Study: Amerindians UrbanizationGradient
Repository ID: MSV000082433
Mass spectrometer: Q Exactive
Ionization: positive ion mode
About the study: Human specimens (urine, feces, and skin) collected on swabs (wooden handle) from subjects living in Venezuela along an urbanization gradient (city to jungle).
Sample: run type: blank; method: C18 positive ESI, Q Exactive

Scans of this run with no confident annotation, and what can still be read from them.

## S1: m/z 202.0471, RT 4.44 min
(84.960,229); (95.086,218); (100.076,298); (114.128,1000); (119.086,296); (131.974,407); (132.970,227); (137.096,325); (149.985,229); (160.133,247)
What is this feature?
No formula scored well. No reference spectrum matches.

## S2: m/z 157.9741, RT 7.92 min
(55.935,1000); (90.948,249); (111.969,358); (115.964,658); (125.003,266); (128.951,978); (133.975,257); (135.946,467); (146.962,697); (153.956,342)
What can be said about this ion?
Reads as inorganic or metal-containing ion. Confidence 0.80.

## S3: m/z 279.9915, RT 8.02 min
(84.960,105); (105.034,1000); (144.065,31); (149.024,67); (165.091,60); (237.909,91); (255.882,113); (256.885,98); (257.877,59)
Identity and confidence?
Ranked ion formulas (unconfirmed): C13H8Cl2NO2+, score 0.10. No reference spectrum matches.

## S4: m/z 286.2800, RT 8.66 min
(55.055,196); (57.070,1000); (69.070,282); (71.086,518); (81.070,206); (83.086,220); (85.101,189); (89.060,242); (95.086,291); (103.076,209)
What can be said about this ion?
By mass alone: 85.101 C6H13+, 83.086 C6H11+, 81.070 C6H9+, 71.086 C5H11+, 69.070 C5H9+, 57.070 C4H9+, 55.055 C4H7+. No formula scored well. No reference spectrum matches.

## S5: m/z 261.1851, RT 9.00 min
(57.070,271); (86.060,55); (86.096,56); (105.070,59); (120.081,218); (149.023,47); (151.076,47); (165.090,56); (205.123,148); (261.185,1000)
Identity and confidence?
Losses from the precursor: C4H8 to 205.123. By mass alone: 105.070 C8H9+, 86.096 C5H12N+, 57.070 C4H9+. No formula scored well. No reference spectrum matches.
